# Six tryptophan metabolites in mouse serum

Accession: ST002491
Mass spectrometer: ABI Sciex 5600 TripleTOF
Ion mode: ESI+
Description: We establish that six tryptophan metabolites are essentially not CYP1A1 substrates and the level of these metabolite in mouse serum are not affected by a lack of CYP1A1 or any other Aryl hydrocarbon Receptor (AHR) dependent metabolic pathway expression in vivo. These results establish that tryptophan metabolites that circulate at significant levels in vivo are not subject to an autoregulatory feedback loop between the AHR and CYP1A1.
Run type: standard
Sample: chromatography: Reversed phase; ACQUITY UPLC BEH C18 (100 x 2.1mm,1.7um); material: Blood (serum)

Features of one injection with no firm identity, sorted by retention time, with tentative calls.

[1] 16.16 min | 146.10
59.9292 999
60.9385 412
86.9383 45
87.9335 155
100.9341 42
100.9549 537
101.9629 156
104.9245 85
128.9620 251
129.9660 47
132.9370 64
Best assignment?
Reads as inorganic or metal-containing ion.

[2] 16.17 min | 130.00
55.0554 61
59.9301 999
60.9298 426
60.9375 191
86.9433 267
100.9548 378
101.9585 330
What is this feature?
Reads as inorganic or metal-containing ion.

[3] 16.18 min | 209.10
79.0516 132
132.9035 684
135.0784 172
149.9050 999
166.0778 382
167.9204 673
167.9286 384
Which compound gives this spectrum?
Reads as inorganic or metal-containing ion.

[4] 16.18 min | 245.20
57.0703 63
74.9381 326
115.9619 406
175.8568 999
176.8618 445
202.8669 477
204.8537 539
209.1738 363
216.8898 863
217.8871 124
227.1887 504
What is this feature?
Reads as inorganic or metal-containing ion. This scan alone may not settle the call.

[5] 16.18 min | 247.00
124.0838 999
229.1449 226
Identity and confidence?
Reads as inorganic or metal-containing ion. This scan alone may not settle the call.

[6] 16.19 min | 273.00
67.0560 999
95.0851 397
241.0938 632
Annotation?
Reads as inorganic or metal-containing ion. This scan alone may not settle the call.

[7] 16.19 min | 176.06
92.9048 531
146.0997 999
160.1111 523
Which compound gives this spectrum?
Reads as inorganic or metal-containing ion. This scan alone may not settle the call.

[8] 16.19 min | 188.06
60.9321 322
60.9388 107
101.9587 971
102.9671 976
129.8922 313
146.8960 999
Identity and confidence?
Reads as inorganic or metal-containing ion.
